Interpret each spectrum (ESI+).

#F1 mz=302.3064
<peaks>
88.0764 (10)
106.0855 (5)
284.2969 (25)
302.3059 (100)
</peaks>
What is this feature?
The ion is C18H40NO2+. It comes off at 6.4 min.

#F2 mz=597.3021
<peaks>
155.0074 (12)
173.0210 (8) C3H10O6P+
263.2367 (9) C18H31O+
317.0605 (5)
337.2742 (100) C21H37O3+
338.2776 (35)
</peaks>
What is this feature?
Tentatively the lipid LPI 18:2 (C27H49O12P, [M+H]+). (p = 0.65). It comes off at 6.5 min.

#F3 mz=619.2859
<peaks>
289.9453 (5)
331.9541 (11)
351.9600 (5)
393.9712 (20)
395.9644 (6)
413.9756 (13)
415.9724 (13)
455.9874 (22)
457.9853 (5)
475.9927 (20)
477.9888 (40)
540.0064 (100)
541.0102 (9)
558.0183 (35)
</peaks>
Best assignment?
Tentative composition C27H49NaO12P+. A better scan would help confirm this. Some main peaks are unassigned, so the spectrum may be mixed. It comes off at 6.6 min.

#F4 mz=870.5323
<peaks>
86.0972 (22) C5H12N+
155.0818 (11) C7H11N2O2+
297.2166 (11) C16H29N2O3+
298.2214 (5)
320.1602 (98) C16H22N3O4+
321.1648 (18)
325.2119 (94) C17H29N2O4+
326.2176 (16)
410.3059 (5) C27H40NO2+
433.2449 (10)
438.2975 (100)
439.2986 (30)
551.3796 (25)
552.3803 (9)
</peaks>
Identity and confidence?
Tentative composition C45H72N7O10+. (p = 0.64). It comes off at 6.7 min.

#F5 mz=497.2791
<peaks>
273.1746 (5) C12H25N4OS+
303.1827 (5)
441.2159 (21) C20H33N4O5S+
442.2109 (8)
497.2796 (100) C24H41N4O5S+ precursor
</peaks>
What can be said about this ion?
C24H41N4O5S+; most likely C24H40N4O5S as [M+H]+. No structure assigned. A better scan would help confirm this. (p = 0.75). It comes off at 8.2 min.
Structure candidates for C24H40N4O5S [M+H]+, most likely first: Cc1c(C)c(S(=O)(=O)NC(N)=NCCCC(N)C(=O)OC(C)(C)C)c(C)c2c1OC(C)(C)CC2 (0.39) | Cc1c(C)c(S(=O)(=O)NC(N)=NCCCCNC(=O)OC(C)(C)C)c(C)c2c1OC(C)(C)CC2 (0.04) | not listed (0.57)

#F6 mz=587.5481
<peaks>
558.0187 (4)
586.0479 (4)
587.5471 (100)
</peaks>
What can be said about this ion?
The ion is C36H72N2NaO2+. Another ion of the same compound would help confirm this. It comes off at 8.9 min.

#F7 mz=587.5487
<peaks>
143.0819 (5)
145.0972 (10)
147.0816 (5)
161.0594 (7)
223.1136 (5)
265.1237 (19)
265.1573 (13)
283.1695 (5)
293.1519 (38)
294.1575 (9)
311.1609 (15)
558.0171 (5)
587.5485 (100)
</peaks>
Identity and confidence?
Tentative composition C36H72N2NaO2+. Another ion of the same compound would help confirm this. It comes off at 9.3 min.

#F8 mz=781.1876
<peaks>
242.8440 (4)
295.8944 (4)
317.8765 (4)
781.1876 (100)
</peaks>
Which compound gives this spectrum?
Likely siloxane background ion. A better scan would help confirm this. (p = 0.93). It comes off at 10.5 min.

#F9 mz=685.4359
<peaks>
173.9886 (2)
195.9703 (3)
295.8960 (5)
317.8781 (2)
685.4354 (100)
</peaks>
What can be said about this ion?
The ion is C42H63NaO4P+. Another ion of the same compound would help confirm this. It comes off at 11.7 min.

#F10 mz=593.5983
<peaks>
173.9939 (5)
195.9719 (7)
263.9592 (5)
309.3270 (15) C20H41N2+
310.2680 (5)
310.3099 (100) C20H40NO+
311.3149 (28)
327.3349 (23)
328.3396 (5)
368.9536 (10)
593.5954 (8) C38H77N2O2+ precursor
</peaks>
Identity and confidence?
[M+H]+ of C38H76N2O2; a weak lead is CCCCCCCCCCCCCCCCCC(=O)NCCNC(=O)CCCCCCCCCCCCCCCCC or something close to it. A better scan would help confirm this. (p = 0.69). It comes off at 12.0 min.
Structure candidates for C38H76N2O2 [M+H]+, most likely first: CCCCCCCCCCCCCCCCCC(=O)NCCNC(=O)CCCCCCCCCCCCCCCCC (0.69) | not listed (0.31)

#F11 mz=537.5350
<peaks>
281.2954 (13) C18H37N2+
282.2791 (100) C18H36NO+
283.2821 (21)
299.3062 (17) C18H39N2O+
300.3093 (4)
</peaks>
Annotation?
[M+H]+ of C34H68N2O2; a weak lead is N-[2-(hexadecanoylamino)ethyl]hexadecanamide, CCCCCCCCCCCCCCCC(=O)NCCNC(=O)CCCCCCCCCCCCCCC or something close to it. Likely class: Fatty Acyls. (p = 0.68). It comes off at 12.0 min.
Structure candidates for C34H68N2O2 [M+H]+, most likely first: N-[2-(hexadecanoylamino)ethyl]hexadecanamide, CCCCCCCCCCCCCCCC(=O)NCCNC(=O)CCCCCCCCCCCCCCC (0.68) | not listed (0.32)

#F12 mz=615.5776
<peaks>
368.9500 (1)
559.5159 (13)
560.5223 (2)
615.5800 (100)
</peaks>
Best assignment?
Likely inorganic or metal-containing ion. A better scan would help confirm this. (p = 0.70). It comes off at 12.0 min.

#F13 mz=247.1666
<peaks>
83.0606 (3)
107.0596 (6) C6H7N2+
124.0869 (100) C6H10N3+
125.0890 (6)
148.0868 (35) C8H10N3+
165.1145 (11) C8H13N4+
</peaks>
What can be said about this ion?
Tentative composition C12H19N6+. (p = 0.74). It comes off at 13.2 min.

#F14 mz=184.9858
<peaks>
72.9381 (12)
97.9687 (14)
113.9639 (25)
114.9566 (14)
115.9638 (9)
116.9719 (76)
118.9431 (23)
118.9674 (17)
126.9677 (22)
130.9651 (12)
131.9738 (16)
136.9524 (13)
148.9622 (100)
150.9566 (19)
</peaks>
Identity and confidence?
Likely inorganic or metal-containing ion. (p = 0.80). It comes off at 13.3 min.

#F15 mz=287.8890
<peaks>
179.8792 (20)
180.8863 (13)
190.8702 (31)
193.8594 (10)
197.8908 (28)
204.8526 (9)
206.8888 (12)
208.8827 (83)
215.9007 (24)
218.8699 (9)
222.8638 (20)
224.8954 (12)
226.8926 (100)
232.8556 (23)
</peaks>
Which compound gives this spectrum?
Likely inorganic or metal-containing ion. (p = 0.80). It comes off at 13.3 min.

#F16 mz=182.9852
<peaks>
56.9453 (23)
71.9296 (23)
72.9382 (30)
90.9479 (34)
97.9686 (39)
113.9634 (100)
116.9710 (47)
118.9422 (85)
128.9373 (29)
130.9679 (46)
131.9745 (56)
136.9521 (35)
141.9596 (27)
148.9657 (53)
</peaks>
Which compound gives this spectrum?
Likely inorganic or metal-containing ion. (p = 0.80). It comes off at 13.3 min.

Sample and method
Source given for the study: food metagenome
Mass spectrometer: maXis
Preparation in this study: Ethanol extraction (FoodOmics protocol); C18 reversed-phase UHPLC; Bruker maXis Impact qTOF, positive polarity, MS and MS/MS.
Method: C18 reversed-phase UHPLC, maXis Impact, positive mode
Extract: ethanol
Material: coffee
Dataset: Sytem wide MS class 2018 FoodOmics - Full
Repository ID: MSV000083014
